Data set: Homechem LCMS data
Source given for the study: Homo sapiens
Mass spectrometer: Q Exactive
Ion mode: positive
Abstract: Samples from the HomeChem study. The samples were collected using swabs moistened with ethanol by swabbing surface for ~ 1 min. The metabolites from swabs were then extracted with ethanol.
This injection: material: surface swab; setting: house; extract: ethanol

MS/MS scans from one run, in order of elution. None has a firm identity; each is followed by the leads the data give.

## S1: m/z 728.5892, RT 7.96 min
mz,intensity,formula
301.2748,3,
257.2479,21,C16H33O2+
177.1124,8,
133.0861,3,
131.1069,11,C7H15O2+
117.0912,8,C6H13O2+
111.1170,4,
99.1169,4,C7H15+
97.1014,7,C7H13+
89.0599,100,
87.0443,8,C4H7O2+
85.1015,35,C6H13+
-> [M+NH4]+ of C38H78O11; a weak lead is CCCCCCCCCCCCOCC(C)OCC(C)OCC(C)OCC(C)OCC(C)OCC(C)OCCOCCOCCOCCO or something close to it. Likely class: Organooxygen compounds. Estimated probability 0.52.

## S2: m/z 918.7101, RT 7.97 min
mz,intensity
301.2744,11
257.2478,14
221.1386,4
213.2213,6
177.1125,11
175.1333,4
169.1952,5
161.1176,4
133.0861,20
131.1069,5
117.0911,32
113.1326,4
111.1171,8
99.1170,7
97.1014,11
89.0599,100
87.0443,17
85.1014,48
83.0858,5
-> Small ions: 169.1952 C12H25+, 133.0861 C6H13O3+, 131.1069 C7H15O2+, 117.0911 C6H13O2+, 111.1171 C8H15+, 99.1170 C7H15+, 97.1014 C7H13+, 89.0599 C4H9O2+, 87.0443 C4H7O2+, 85.1014 C6H13+, 83.0858 C6H11+. Possible markers: 133.0861 (polyethylene glycol unit), 89.0599 (polyethylene glycol unit).

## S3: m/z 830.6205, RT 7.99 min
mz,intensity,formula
311.2948,37,C20H39O2+
301.2745,7,C18H37O3+
257.2477,9,C16H33O2+
221.1396,3,
213.2223,5,C14H29O+
177.1126,10,C8H17O4+
175.1323,3,
133.0861,22,C6H13O3+
131.1065,3,
117.0910,23,C6H13O2+
113.1325,5,C8H17+
111.1168,8,C8H15+
99.1168,7,C7H15+
97.1012,13,C7H13+
93.0700,3,
89.0599,100,C4H9O2+
87.0442,33,C4H7O2+
85.1014,49,C6H13+
83.0859,8,C6H11+
-> Ion C42H88NO14+, likely [M+NH4]+ of C42H84O14; structure open. Estimated probability 0.80.
Candidates for C42H84O14 [M+NH4]+, with the chance of each: 0.49 CCCCCCCCCCCCCCCCCC(=O)OCCOCCOCCOCCOCCOCCOCCOCCOCCOCCOCCOCCO | 0.04 CCCCCCCCCCCCOCCOCCOCCOCCOCCOCCOCCOCCOCCOCCOCCOCCOC(=O)CCCCC | 0.04 CCCCCCCCCCCCCCCCOCCOCCOCCOCCOCCOCCOCCOCCOCCOCCOCCOCCC(=O)OC | 0.43 other

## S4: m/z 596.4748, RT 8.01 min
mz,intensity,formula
596.4752,17,C31H66NO9+ precursor
359.3166,5,C21H43O4+
301.2740,34,C18H37O3+
257.2477,10,C16H33O2+
213.2215,14,C14H29O+
191.1282,5,C9H19O4+
175.1331,9,C9H19O3+
169.1953,11,C12H25+
135.1015,3,
133.0861,10,
131.0703,4,C6H11O3+
127.1482,4,
117.0911,17,C6H13O2+
113.1325,11,C8H17+
111.1170,15,C8H15+
99.1169,15,C7H15+
97.1013,21,C7H13+
89.0598,75,
87.0806,9,C5H11O+
87.0442,49,C4H7O2+
85.1014,100,C6H13+
83.0857,11,C6H11+
-> [M+NH4]+ of C31H62O9; a weak lead is C=CCOCCOCCOCCOCCOCCOCCOCCOCCOCCCCCCCCCCCC or something close to it. Estimated probability 0.51.
Candidates for C31H62O9 [M+NH4]+, with the chance of each: 0.30 C=CCOCCOCCOCCOCCOCCOCCOCCOCCOCCCCCCCCCCCC | 0.03 CCCCCCCCCCCCOCCOCCOCCOCCOCCOCCOCCOC1CCCCO1 | 0.67 other

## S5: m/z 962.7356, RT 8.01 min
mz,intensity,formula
329.3042,4,
285.2794,7,C18H37O2+
177.1124,12,C8H17O4+
173.1537,6,C10H21O2+
161.1176,4,
133.0861,25,C6H13O3+
129.0913,3,
117.0911,33,C6H13O2+
115.1117,4,
111.1169,6,C8H15+
99.1169,4,C7H15+
97.1013,11,C7H13+
89.0599,100,C4H9O2+
87.0443,23,C4H7O2+
85.1014,43,C6H13+
85.0649,4,
83.0858,8,C6H11+
-> Ion C49H104NO16+, likely [M+NH4]+ of C49H100O16; structure open. Estimated probability 0.72.

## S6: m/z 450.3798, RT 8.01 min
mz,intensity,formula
447.3468,3,
405.3584,20,C23H49O5+ loss of CH3NO
329.3057,12,C20H41O3+
271.2635,27,C17H35O2+
213.2218,5,C14H29O+
197.2265,3,
169.1953,5,C12H25+
133.0861,13,
127.1479,3,
125.1328,4,C9H17+
117.0910,5,C6H13O2+
113.1325,6,C8H17+
111.1169,15,C8H15+
103.0754,26,C5H11O2+
99.1168,10,C7H15+
97.1013,16,C7H13+
89.0599,34,
87.0806,22,C5H11O+
87.0442,37,C4H7O2+
85.1014,100,C6H13+
83.0859,15,C6H11+
-> Ion C24H52NO6+, likely [M+NH4]+ of C24H48O6; structure open. Estimated probability 0.81.

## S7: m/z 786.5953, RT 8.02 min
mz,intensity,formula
786.5939,14,C40H84NO13+ precursor
311.2959,9,C20H39O2+
301.2747,5,C18H37O3+
257.2478,13,C16H33O2+
213.2216,4,
177.1127,11,C8H17O4+
169.1951,4,
161.1172,4,
133.0860,16,C6H13O3+
131.1069,5,C7H15O2+
117.0911,13,C6H13O2+
111.1169,5,C8H15+
99.1168,5,C7H15+
97.1012,9,C7H13+
89.0599,100,C4H9O2+
87.0443,35,C4H7O2+
85.1014,49,C6H13+
85.0649,3,
83.0857,6,C6H11+
-> Ion C40H84NO13+, likely [M+NH4]+ of C40H80O13; structure open. Estimated probability 0.86.
Candidates for C40H80O13 [M+NH4]+, with the chance of each: 0.10 CCCCCCCCCCCCOCCOCCOCCOCCOCCOCCOCCOCCOCCOCCOCCOC(=O)CCCCC | 0.08 C=C(C)COCCOCCOCCOCCOCCOCCOCCOCCOCCOCCOCCOCCOCCCCCCCCCCCC (in silico) | 0.82 other

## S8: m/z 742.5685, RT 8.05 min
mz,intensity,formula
742.5708,14,C38H80NO12+ precursor
301.2740,10,C18H37O3+
257.2481,7,C16H33O2+
221.1376,4,
213.2218,7,C14H29O+
177.1126,7,C8H17O4+
175.1328,4,
169.1954,4,C12H25+
135.1021,3,
133.0861,18,C6H13O3+
131.1069,5,C7H15O2+
117.0911,19,C6H13O2+
113.1327,5,C8H17+
111.1170,10,C8H15+
99.1169,9,C7H15+
97.1014,14,C7H13+
89.0599,100,C4H9O2+
87.0807,4,
87.0443,42,C4H7O2+
85.1014,63,C6H13+
83.0858,7,C6H11+
-> Best ion formula, uncertain: C38H80NO12+. Estimated probability 0.59.

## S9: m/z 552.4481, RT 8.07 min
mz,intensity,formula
315.2893,7,C19H39O3+
257.2479,10,C16H33O2+
131.1068,12,C7H15O2+
97.1013,4,C7H13+
89.0599,100,
87.0442,42,C4H7O2+
85.1014,26,C6H13+
83.0856,3,
-> [M+NH4]+ of C29H58O8; a weak lead is C=CCOCCOCCOCCOCCOCCOCCOCCOCCCCCCCCCCCC or something close to it. Estimated probability 0.51.
Candidates for C29H58O8 [M+NH4]+, with the chance of each: 0.38 C=CCOCCOCCOCCOCCOCCOCCOCCOCCCCCCCCCCCC | 0.62 other

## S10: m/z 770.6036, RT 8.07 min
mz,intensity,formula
770.6007,21,C40H84NO12+ precursor
329.3051,6,C20H41O3+
285.2796,7,C18H37O2+
255.2322,12,C16H31O2+
227.2006,21,C14H27O2+
227.1269,4,
177.1130,11,C8H17O4+
133.0860,21,C6H13O3+
131.0704,4,C6H11O3+
129.0911,3,
117.0912,24,C6H13O2+
115.0754,17,C6H11O2+
111.1168,6,C8H15+
99.1169,4,
97.1013,20,C7H13+
97.0648,8,C6H9O+
95.0858,4,C7H11+
89.0599,100,C4H9O2+
87.0443,16,C4H7O2+
85.1014,51,C6H13+
83.0857,11,C6H11+
81.0702,3,
-> Best ion formula, uncertain: C40H84NO12+. Estimated probability 0.58.

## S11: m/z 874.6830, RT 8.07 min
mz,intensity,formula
329.3051,4,
285.2796,6,C18H37O2+
257.2475,5,C16H33O2+
177.1123,11,C8H17O4+
175.1332,4,
161.1172,4,C8H17O3+
133.0861,20,C6H13O3+
131.1067,4,C7H15O2+
117.0911,31,C6H13O2+
111.1170,5,C8H15+
99.1170,4,C7H15+
97.1013,11,C7H13+
89.0599,100,C4H9O2+
87.0443,17,C4H7O2+
85.1014,46,C6H13+
83.0858,8,C6H11+
-> Ion C45H96NO14+, likely [M+NH4]+ of C45H92O14; structure open. Estimated probability 0.73.

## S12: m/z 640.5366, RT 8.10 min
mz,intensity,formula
315.2897,9,C19H39O3+
285.2790,4,
257.2478,11,C16H33O2+
131.1068,13,C7H15O2+
117.0911,6,C6H13O2+
111.1169,4,C8H15+
97.1013,6,C7H13+
89.0599,100,
87.0443,10,C4H7O2+
85.1014,28,C6H13+
83.0858,3,
-> Ion C34H74NO9+, likely [M+NH4]+ of C34H70O9; structure open. Likely class: Organooxygen compounds. Estimated probability 0.97.
Candidates for C34H70O9 [M+NH4]+, with the chance of each: 0.10 CCCCCCCCCCCCOCC(C)OCC(C)OCC(C)OCC(C)OCC(C)OCC(C)OCCOCCO | 0.90 other

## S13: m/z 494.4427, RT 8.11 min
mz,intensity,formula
477.4161,5,C27H57O6+ loss of NH3
343.3211,12,
285.2791,15,
147.1017,3,
131.1068,16,C7H15O2+
117.0911,3,
111.1170,3,
99.1169,3,
97.1013,5,C7H13+
89.0599,100,
87.0807,3,
87.0443,12,C4H7O2+
85.1014,33,C6H13+
83.0858,5,C6H11+
-> [M+NH4]+ of C27H56O6; a weak lead is CCCCCCCCCCCCCCOCC(C)OCC(C)OCC(C)OCCOCCO or something close to it. Estimated probability 0.51.
Candidates for C27H56O6 [M+NH4]+, with the chance of each: 0.25 CCCCCCCCCCCCCCOCC(C)OCC(C)OCC(C)OCCOCCO | 0.04 CCCCCCCCCCCCCCOCCOCCOCC(C)OCCOCCOCC (in silico) | 0.71 other

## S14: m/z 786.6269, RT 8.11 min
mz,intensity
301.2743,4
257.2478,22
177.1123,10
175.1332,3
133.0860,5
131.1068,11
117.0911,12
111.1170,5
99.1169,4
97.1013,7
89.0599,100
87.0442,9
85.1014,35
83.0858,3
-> Small ions: 131.1068 C7H15O2+, 117.0911 C6H13O2+, 97.1013 C7H13+, 89.0599 C4H9O2+, 87.0442 C4H7O2+, 85.1014 C6H13+. Possible markers: 89.0599 (polyethylene glycol unit).

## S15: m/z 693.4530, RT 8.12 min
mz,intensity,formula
693.4531,100,C37H66NaO10+ precursor
506.5291,1,
505.3493,14,C28H50NaO6+
437.2121,8,
425.6575,1,
314.6973,1,
227.1277,7,C12H19O4+
211.0944,12,C9H16NaO4+
189.1123,3,C9H17O4+
125.0963,4,C8H13O+
115.0755,3,C6H11O2+
107.0860,1,C8H11+
97.1012,3,C7H13+
95.0856,2,C7H11+
83.0859,2,C6H11+
81.0701,2,C6H9+
-> Best ion formula, uncertain: C37H66NaO10+.

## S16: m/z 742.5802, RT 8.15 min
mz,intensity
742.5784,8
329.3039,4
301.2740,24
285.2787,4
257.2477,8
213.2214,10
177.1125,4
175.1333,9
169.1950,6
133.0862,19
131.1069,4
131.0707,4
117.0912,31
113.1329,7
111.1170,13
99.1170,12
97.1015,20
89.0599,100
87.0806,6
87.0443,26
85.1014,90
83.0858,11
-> Small ions: 169.1950 C12H25+, 133.0862 C6H13O3+, 117.0912 C6H13O2+, 113.1329 C8H17+, 111.1170 C8H15+, 99.1170 C7H15+, 97.1015 C7H13+, 89.0599 C4H9O2+, 87.0806 C5H11O+, 87.0443 C4H7O2+, 85.1014 C6H13+, 83.0858 C6H11+. Possible markers: 133.0862 (polyethylene glycol unit), 89.0599 (polyethylene glycol unit).

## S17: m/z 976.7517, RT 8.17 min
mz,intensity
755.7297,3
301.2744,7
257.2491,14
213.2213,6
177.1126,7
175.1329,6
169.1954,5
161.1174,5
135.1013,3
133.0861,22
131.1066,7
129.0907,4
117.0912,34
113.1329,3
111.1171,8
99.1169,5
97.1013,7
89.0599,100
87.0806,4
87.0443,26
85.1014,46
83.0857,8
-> Small ions: 169.1954 C12H25+, 161.1174 C8H17O3+, 133.0861 C6H13O3+, 131.1066 C7H15O2+, 117.0912 C6H13O2+, 111.1171 C8H15+, 99.1169 C7H15+, 97.1013 C7H13+, 89.0599 C4H9O2+, 87.0443 C4H7O2+, 85.1014 C6H13+, 83.0857 C6H11+. Possible markers: 133.0861 (polyethylene glycol unit), 89.0599 (polyethylene glycol unit).

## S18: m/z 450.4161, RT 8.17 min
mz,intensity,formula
433.3897,22,C25H53O5+ loss of NH3
357.3375,11,C22H45O3+ loss of C3H11NO2
299.2949,42,
241.2526,8,C16H33O+
197.2271,6,C14H29+
141.1641,4,C10H21+
127.1482,6,C9H19+
125.1328,8,C9H17+
117.0913,4,C6H13O2+
113.1326,6,C8H17+
111.1170,17,C8H15+
103.0756,44,C5H11O2+
99.1170,11,C7H15+
97.1014,29,C7H13+
87.0807,41,C5H11O+
85.1014,100,C6H13+
83.0858,23,C6H11+
-> Ion C25H56NO5+, likely [M+NH4]+ of C25H52O5; structure open. Likely class: Organooxygen compounds. Estimated probability 0.87.

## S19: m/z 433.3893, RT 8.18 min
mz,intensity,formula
299.2948,15,C19H39O2+
241.2530,4,C16H33O+
197.2267,5,C14H29+
127.1482,4,C9H19+
125.1326,6,C9H17+
113.1327,4,C8H17+
111.1170,16,C8H15+
103.0755,40,C5H11O2+
99.1169,9,C7H15+
97.1014,28,C7H13+
87.0807,34,C5H11O+
85.1014,100,C6H13+
83.0858,21,C6H11+
-> Best ion formula, uncertain: C25H53O5+. Estimated probability 0.54.

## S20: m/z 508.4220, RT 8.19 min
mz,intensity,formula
463.3992,6,C26H55O6+ loss of CH3NO
329.3056,23,C20H41O3+
271.2637,47,C17H35O2+
213.2211,9,C14H29O+
169.1953,6,C12H25+
133.0862,7,
127.1483,4,C9H19+
125.1330,3,
117.0912,7,C6H13O2+
113.1324,7,C8H17+
111.1170,16,C8H15+
103.0755,45,C5H11O2+
101.0600,4,
99.1169,13,C7H15+
97.1014,24,C7H13+
89.0599,23,
87.0808,29,C5H11O+
87.0443,47,C4H7O2+
85.1014,100,C6H13+
83.0858,9,C6H11+
-> Ion C27H58NO7+, likely [M+NH4]+ of C27H54O7; structure open. This scan alone may not settle the call. Estimated probability 0.75.

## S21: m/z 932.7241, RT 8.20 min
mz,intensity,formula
301.2746,7,C18H37O3+
257.2477,20,C16H33O2+
213.2215,4,C14H29O+
177.1123,12,C8H17O4+
175.1334,4,C9H19O3+
169.1953,3,
161.1175,3,
133.0861,15,C6H13O3+
131.1067,4,C7H15O2+
117.0911,25,C6H13O2+
113.1325,4,C8H17+
111.1171,6,C8H15+
107.0703,3,
99.1170,6,C7H15+
97.1015,8,C7H13+
89.0599,100,C4H9O2+
87.0443,16,C4H7O2+
85.1014,49,C6H13+
83.0858,6,C6H11+
-> Ion C48H102NO15+, likely [M+NH4]+ of C48H98O15; structure open. Estimated probability 0.71.

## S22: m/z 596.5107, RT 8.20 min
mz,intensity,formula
387.3487,3,
329.3056,29,
285.2792,7,C18H37O2+
271.2636,11,C17H35O2+
241.2530,10,C16H33O+
197.2265,5,C14H29+
191.1280,3,
175.1332,9,C9H19O3+
133.0861,8,
127.1482,5,C9H19+
125.1326,7,C9H17+
117.0912,20,C6H13O2+
113.1326,7,C8H17+
111.1170,18,C8H15+
103.0755,12,C5H11O2+
99.1170,11,C7H15+
97.1014,31,C7H13+
89.0599,59,
87.0807,16,C5H11O+
87.0443,12,C4H7O2+
85.1014,100,C6H13+
83.0858,23,C6H11+
-> [M+NH4]+ of C32H66O8; a weak lead is CCCCCCCCCCCCCCCOCC(C)OCC(C)OCC(C)OCCOCCOCCOCCO or something close to it. Estimated probability 0.51.
